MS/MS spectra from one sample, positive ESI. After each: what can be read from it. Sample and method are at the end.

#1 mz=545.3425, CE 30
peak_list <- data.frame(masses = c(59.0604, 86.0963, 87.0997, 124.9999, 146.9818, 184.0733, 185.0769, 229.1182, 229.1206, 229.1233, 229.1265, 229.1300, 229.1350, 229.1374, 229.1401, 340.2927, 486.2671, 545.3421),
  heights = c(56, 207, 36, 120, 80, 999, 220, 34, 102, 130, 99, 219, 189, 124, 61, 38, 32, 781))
Tentatively the lipid LPC 20:4 (C28H50NO7P, [M+H]+). The selected precursor is its M+1 isotope peak. (p = 0.50).

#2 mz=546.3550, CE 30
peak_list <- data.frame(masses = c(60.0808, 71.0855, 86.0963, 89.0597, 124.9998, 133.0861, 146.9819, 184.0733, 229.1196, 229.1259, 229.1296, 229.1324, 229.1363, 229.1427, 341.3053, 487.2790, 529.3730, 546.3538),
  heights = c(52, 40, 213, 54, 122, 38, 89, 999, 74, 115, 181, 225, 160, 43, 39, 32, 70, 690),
  ann = c("C3H10N+", NA, "C5H12N+", NA, "C2H6O4P+", NA, NA, "C5H15NO4P+", NA, NA, NA, NA, NA, NA, NA, NA, NA, "C28H53NO7P+ precursor"))
Likely formula C28H52NO7P ([M+H]+, ion C28H53NO7P+). Class: Glycerophospholipids. (p = 0.70).

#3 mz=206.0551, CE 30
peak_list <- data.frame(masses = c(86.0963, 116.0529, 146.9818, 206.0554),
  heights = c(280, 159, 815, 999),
  ann = c("C5H12N+ (H2NaO4P lost)", NA, "C2H5NaO4P+ (C3H9N lost)", "C5H14NNaO4P+ precursor"))
Likely Phosphocholine, C[N+](C)(C)CCOP(=O)([O-])O (C5H14NO4P, [M+Na]+). (p = 0.88).
Candidates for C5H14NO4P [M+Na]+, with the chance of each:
- 0.88 Phosphocholine, C[N+](C)(C)CCOP(=O)([O-])O
- 0.12 not listed

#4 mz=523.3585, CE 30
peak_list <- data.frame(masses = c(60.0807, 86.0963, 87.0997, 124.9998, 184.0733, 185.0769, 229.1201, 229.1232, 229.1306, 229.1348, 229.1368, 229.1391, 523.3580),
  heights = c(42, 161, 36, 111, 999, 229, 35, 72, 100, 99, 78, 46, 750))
The ion is C26H53NO7P+. Class: Glycerophospholipids. The selected precursor is its M+1 isotope peak. (p = 0.98).

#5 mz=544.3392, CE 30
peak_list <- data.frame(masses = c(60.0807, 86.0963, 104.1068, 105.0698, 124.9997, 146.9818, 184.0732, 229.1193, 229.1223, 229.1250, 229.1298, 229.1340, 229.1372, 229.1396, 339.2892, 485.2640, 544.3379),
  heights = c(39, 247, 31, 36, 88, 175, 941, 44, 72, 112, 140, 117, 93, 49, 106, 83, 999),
  ann = c("C3H10N+", "C5H12N+", NA, NA, "C2H6O4P+", NA, "C5H15NO4P+", NA, NA, NA, NA, NA, NA, NA, "C21H39O3+", NA, "C28H51NO7P+ precursor"))
Tentatively the lipid LPC 20:4 (C28H50NO7P, [M+H]+). (p = 0.55).

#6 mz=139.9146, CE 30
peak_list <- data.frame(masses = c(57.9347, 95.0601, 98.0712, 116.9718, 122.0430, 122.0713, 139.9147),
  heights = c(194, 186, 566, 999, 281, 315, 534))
No annotation.

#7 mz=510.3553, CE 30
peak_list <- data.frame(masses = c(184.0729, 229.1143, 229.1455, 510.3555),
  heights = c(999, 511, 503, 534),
  ann = c("C5H15NO4P+", NA, NA, "C25H53NO7P+ precursor"))
Best ion formula, uncertain: C25H53NO7P+. Class: Glycerophospholipids. (p = 0.89).

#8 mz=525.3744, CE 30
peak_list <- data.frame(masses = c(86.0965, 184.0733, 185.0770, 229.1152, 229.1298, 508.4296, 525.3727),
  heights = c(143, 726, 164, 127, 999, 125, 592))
The ion is C26H55NO7P+. Class: Glycerophospholipids. The selected precursor is its M+1 isotope peak. (p = 0.97).
